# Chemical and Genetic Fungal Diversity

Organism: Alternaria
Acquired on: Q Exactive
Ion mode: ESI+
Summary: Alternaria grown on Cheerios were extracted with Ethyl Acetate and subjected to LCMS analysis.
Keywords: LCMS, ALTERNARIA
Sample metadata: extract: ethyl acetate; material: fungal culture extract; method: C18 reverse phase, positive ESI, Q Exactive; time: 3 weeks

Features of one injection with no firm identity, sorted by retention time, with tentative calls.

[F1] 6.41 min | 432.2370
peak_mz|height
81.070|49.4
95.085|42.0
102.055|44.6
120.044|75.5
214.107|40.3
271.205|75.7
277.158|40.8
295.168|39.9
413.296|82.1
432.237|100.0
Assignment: Tentative composition C24H34NO6+.
Peak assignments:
- 432.237 C24H34NO6+ precursor
- 295.168 C20H23O2+
- 271.205 C19H27O+
- 214.107 C10H16NO4+
- 120.044 C7H6NO+
- 102.055 C4H8NO2+
- 95.085 C7H11+
- 81.070 C6H9+

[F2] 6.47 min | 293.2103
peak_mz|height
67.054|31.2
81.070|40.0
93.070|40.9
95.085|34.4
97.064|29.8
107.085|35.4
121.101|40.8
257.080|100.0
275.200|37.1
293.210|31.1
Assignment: Composition C18H29O3+; not identified further.
Peak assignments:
- 293.210 C18H29O3+ precursor
- 275.200 C18H27O2+ (H2O lost)
- 107.085 C8H11+
- 97.064 C6H9O+
- 95.085 C7H11+
- 93.070 C7H9+
- 81.070 C6H9+
- 67.054 C5H7+

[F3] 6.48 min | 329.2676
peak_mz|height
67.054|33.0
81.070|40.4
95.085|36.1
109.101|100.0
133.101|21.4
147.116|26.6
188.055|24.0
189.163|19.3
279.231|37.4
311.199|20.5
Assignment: A weak lead: FA 19:1;O2, C19H36O4, [M+H]+.
Peak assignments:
- 279.231 C18H31O2+ (CH6O2 lost)
- 147.116 C11H15+
- 133.101 C10H13+
- 109.101 C8H13+
- 95.085 C7H11+
- 81.070 C6H9+
- 67.054 C5H7+

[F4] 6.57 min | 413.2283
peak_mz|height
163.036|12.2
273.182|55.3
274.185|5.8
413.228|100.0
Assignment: Tentatively Tricycloalternarene D, CC(=O)COC(C)CCCC(C)C1=CCC2(C)OC3=C(CC12)C(=O)C(O)CC3 or a related isomer (C23H34O5, [M+Na]+).
Peak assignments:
- 413.228 C23H34NaO5+ precursor
- 273.182 C16H26NaO2+
- 163.036 C7H8NaO3+
Candidates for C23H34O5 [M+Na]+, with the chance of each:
- Tricycloalternarene D, CC(=O)COC(C)CCCC(C)C1=CCC2(C)OC3=C(CC12)C(=O)C(O)CC3: 0.42
- CC(=O)OCC(C)CCCC(C)C1=CCC2(C)OC3=C(CC12)C(=O)C(O)CC3: 0.10
- other: 0.48

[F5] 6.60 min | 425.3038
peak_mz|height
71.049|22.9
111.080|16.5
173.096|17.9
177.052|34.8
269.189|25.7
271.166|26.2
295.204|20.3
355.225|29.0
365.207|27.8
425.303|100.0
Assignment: C28H41O3+; most likely C28H40O3 as [M+H]+. No structure assigned. Class: Steroids and steroid derivatives. This scan alone may not settle the call.
Peak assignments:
- 425.303 C28H41O3+ precursor
- 355.225 C23H31O3+ (C5H10 lost)
- 295.204 C21H27O+
- 269.189 C19H25O+
- 173.096 C12H13O+
- 111.080 C7H11O+
- 71.049 C4H7O+
Candidates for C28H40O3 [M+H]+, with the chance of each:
- CC(C=CC(C)C(C)(O)CO)C1CCC2=C3C=CC4=CC(=O)CCC4(C)C3CCC21C (in silico): 0.12
- other: 0.88

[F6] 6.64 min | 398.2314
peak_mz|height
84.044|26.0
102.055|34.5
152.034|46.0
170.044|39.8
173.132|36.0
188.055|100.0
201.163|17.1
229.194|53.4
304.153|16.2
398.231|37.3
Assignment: C24H32NO4+; most likely C24H31NO4 as [M+H]+. No structure assigned. Class: Pyrrolines.
Peak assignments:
- 398.231 C24H32NO4+ precursor
- 304.153 C17H22NO4+ (C7H10 lost)
- 229.194 C17H25+
- 201.163 C15H21+
- 173.132 C13H17+
- 170.044 C7H8NO4+
- 152.034 C7H6NO3+
- 102.055 C4H8NO2+
- 84.044 C4H6NO+
Candidates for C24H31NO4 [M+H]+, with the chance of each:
- Altercrasin E, CC=CC1C=C2C=CC3CC(C)CCC3C2(C)C(=O)C12C(=O)NC(C(C)O)C2=O: 0.15
- CC=CC=CC1C=CC2CC(C)C=CC2C1(C)C(O)=C1C(=O)NC(C(C)O)C1=O (in silico): 0.10
- other: 0.75

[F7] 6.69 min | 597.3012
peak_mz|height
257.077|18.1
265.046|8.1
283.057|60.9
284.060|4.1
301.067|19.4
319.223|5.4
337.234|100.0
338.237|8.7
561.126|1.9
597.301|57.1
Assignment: Tentative composition C34H45O9+. This scan alone may not settle the call.

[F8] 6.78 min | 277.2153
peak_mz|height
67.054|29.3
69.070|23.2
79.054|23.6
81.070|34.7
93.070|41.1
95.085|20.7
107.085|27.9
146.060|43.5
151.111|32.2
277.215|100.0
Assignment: Composition C18H29O2+; not identified further.
Peak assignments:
- 277.215 C18H29O2+ precursor
- 151.111 C10H15O+
- 107.085 C8H11+
- 95.085 C7H11+
- 93.070 C7H9+
- 81.070 C6H9+
- 79.054 C6H7+
- 69.070 C5H9+
- 67.054 C5H7+
